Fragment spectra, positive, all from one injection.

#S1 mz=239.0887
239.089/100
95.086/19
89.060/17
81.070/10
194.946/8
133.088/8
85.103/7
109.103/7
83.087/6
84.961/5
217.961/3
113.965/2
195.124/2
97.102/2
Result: Tentative composition C10H16NaO5+. RT 11.6 min.

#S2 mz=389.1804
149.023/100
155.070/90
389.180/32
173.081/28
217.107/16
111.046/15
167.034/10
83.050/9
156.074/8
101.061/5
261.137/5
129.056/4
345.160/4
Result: Tentatively 1,4,7,14,17-pentaoxacyclotricosane-8,13,18,23-tetrone, O=C1CCCCC(=O)OCCOC(=O)CCCCC(=O)OCCOCCO1 (C18H28O9, [M+H]+). RT 11.7 min.
Chance of each structure for C18H28O9 [M+H]+: 1,4,7,14,17-pentaoxacyclotricosane-8,13,18,23-tetrone, O=C1CCCCC(=O)OCCOC(=O)CCCCC(=O)OCCOCCO1, p=0.65 | something else, p=0.35
Assigned peaks: 83.050: C5H7O+ | 149.023: C8H5O3+ | 167.034: C8H7O4+ | 173.081: C8H13O4+ | 217.107: C10H17O5+ | 389.180: C18H29O9+ (precursor)

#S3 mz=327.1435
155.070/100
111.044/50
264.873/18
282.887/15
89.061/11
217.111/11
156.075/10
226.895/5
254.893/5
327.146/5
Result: Tentative composition C16H23O7+. The call may need more than this one scan. RT 11.6 min.
Assigned peaks: 111.044: C6H7O2+ | 327.146: C16H23O7+ (precursor)

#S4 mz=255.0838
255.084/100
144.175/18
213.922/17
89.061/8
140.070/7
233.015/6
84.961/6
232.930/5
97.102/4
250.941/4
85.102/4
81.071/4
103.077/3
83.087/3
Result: Reads as inorganic or metal-containing ion. This scan alone may not settle the call. RT 11.7 min.

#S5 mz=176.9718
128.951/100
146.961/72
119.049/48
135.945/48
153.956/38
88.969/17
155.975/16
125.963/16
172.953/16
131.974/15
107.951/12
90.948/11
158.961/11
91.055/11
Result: Reads as inorganic or metal-containing ion. RT 11.5 min.

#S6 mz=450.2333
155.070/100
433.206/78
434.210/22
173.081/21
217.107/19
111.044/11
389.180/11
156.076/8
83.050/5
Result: [M+NH4]+ of C20H32O10, probably 1,4,7,14,17,20-hexaoxacyclohexacosane-8,13,21,26-tetrone, O=C1CCCCC(=O)OCCOCCOC(=O)CCCCC(=O)OCCOCCO1. RT 11.7 min.
Chance of each structure for C20H32O10 [M+NH4]+: 1,4,7,14,17,20-hexaoxacyclohexacosane-8,13,21,26-tetrone, O=C1CCCCC(=O)OCCOCCOC(=O)CCCCC(=O)OCCOCCO1, p=0.74 | something else, p=0.26
Assigned peaks: 83.050: C5H7O+ | 111.044: C6H7O2+ | 173.081: C8H13O4+ | 217.107: C10H17O5+ | 389.180: C18H29O9+ | 433.206: C20H33O10+

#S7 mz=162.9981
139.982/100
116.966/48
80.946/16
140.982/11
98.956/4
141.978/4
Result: Reads as inorganic or metal-containing ion. RT 11.6 min.

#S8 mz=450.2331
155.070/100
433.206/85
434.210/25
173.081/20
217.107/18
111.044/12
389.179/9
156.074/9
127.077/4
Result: [M+NH4]+ of C20H32O10, probably 1,4,7,14,17,20-hexaoxacyclohexacosane-8,13,21,26-tetrone, O=C1CCCCC(=O)OCCOCCOC(=O)CCCCC(=O)OCCOCCO1. RT 11.6 min.
Chance of each structure for C20H32O10 [M+NH4]+: 1,4,7,14,17,20-hexaoxacyclohexacosane-8,13,21,26-tetrone, O=C1CCCCC(=O)OCCOCCOC(=O)CCCCC(=O)OCCOCCO1, p=0.74 | something else, p=0.26
Assigned peaks: 111.044: C6H7O2+ | 173.081: C8H13O4+ | 217.107: C10H17O5+ | 433.206: C20H33O10+

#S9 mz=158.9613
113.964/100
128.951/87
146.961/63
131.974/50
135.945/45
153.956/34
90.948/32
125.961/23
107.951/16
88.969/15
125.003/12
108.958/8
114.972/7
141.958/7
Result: Reads as inorganic or metal-containing ion. RT 11.5 min.

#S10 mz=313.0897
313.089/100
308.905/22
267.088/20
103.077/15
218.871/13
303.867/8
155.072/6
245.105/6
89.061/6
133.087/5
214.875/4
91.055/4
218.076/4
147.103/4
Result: By mass alone: 147.103 C7H15O3+, 133.087 C6H13O3+, 91.055 C7H7+, 89.061 C4H9O2+. RT 11.5 min.

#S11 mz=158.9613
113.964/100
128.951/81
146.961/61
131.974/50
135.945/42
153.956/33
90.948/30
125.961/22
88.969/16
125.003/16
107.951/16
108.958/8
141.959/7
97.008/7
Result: Reads as inorganic or metal-containing ion. RT 11.6 min.

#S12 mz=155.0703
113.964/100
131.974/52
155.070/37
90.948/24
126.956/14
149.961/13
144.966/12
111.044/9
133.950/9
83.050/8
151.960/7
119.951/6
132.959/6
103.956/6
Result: Composition C8H11O3+; not identified further. May be an in-source fragment. Much of the strong signal is not assigned to this ion. RT 11.5 min.

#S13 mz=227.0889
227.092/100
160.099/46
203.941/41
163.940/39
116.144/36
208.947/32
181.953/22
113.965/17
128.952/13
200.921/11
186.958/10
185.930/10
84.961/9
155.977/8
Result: Reads as inorganic or metal-containing ion. This scan alone may not settle the call. RT 11.5 min.

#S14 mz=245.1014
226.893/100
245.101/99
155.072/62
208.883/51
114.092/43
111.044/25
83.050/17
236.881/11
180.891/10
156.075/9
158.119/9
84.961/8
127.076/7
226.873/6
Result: By mass alone: 127.076 C7H11O2+, 111.044 C6H7O2+. RT 11.5 min.

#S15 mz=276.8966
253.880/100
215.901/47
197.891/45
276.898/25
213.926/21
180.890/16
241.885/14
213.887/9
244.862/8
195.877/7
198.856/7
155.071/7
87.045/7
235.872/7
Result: Reads as inorganic or metal-containing ion. RT 11.6 min.

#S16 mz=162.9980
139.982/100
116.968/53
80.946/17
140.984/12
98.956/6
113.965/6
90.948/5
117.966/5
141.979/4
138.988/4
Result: Reads as inorganic or metal-containing ion. RT 11.5 min.

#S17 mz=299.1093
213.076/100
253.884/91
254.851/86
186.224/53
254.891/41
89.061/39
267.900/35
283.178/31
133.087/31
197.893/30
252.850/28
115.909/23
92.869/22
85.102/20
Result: By mass alone: 133.087 C6H13O3+, 85.102 C6H13+. RT 11.6 min.

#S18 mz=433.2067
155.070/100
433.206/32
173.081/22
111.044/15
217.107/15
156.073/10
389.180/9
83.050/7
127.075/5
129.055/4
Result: Tentatively 1,4,7,14,17,20-hexaoxacyclohexacosane-8,13,21,26-tetrone, O=C1CCCCC(=O)OCCOCCOC(=O)CCCCC(=O)OCCOCCO1 (C20H32O10, [M+H]+). RT 11.6 min.
Chance of each structure for C20H32O10 [M+H]+: 1,4,7,14,17,20-hexaoxacyclohexacosane-8,13,21,26-tetrone, O=C1CCCCC(=O)OCCOCCOC(=O)CCCCC(=O)OCCOCCO1, p=0.67 | something else, p=0.33
Assigned peaks: 83.050: C5H7O+ | 111.044: C6H7O2+ | 127.075: C7H11O2+ | 129.055: C6H9O3+ | 173.081: C8H13O4+ | 217.107: C10H17O5+ | 389.180: C18H29O9+ | 433.206: C20H33O10+ (precursor)

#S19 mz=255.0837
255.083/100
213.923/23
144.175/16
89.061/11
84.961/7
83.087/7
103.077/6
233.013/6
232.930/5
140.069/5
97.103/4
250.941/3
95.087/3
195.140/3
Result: Reads as inorganic or metal-containing ion. This scan alone may not settle the call. RT 11.6 min.

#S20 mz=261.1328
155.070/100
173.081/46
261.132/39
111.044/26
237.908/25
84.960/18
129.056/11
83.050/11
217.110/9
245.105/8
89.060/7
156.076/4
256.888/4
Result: Probably not a sample metabolite as such: magnesium adduct ion, MgC12H19N3O2+. RT 11.5 min.

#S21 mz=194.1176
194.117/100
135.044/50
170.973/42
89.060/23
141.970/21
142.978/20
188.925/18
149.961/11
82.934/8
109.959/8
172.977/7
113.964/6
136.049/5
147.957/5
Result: Composition C11H16NO2+; not identified further. RT 11.5 min.

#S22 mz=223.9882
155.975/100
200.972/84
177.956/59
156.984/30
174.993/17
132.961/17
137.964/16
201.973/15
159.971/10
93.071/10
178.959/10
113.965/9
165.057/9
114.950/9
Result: Reads as inorganic or metal-containing ion. RT 11.6 min.

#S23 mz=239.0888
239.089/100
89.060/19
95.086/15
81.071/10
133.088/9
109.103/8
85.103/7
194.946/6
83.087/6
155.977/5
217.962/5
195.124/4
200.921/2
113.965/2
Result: Tentative composition C10H16NaO5+. RT 11.7 min.

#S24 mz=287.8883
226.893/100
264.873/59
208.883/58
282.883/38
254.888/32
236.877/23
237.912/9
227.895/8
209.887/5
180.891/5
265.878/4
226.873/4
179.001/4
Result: Reads as inorganic or metal-containing ion. RT 11.5 min.

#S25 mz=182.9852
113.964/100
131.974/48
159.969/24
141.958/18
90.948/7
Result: Reads as inorganic or metal-containing ion. RT 11.5 min.

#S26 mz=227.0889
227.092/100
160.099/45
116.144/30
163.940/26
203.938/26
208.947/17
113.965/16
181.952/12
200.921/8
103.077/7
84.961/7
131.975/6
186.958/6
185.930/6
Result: Reads as inorganic or metal-containing ion. This scan alone may not settle the call. RT 11.7 min.

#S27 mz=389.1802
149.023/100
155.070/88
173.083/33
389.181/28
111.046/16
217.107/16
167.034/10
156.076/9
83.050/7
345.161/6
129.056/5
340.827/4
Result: Tentatively 1,4,7,14,17-pentaoxacyclotricosane-8,13,18,23-tetrone, O=C1CCCCC(=O)OCCOC(=O)CCCCC(=O)OCCOCCO1 (C18H28O9, [M+H]+). RT 11.5 min.
Chance of each structure for C18H28O9 [M+H]+: 1,4,7,14,17-pentaoxacyclotricosane-8,13,18,23-tetrone, O=C1CCCCC(=O)OCCOC(=O)CCCCC(=O)OCCOCCO1, p=0.65 | something else, p=0.35
Assigned peaks: 83.050: C5H7O+ | 149.023: C8H5O3+ | 167.034: C8H7O4+ | 217.107: C10H17O5+ | 389.181: C18H29O9+ (precursor)

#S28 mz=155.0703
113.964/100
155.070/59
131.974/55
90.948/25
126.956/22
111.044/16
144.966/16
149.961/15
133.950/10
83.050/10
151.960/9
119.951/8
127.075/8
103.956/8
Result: Reads as inorganic or metal-containing ion. RT 11.6 min.

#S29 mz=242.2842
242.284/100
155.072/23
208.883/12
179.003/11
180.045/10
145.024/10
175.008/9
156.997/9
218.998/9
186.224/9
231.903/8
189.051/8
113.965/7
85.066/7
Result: Tentative composition C16H36N+. RT 11.5 min.

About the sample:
Organism or sample type: Homo sapiens
Acquired on: Q Exactive
Preparation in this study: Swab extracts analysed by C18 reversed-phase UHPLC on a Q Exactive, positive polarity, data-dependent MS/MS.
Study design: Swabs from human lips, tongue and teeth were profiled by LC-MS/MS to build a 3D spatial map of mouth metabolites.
Material: mouth swab
Method: C18 RP-UHPLC, Q Exactive, positive mode
Project: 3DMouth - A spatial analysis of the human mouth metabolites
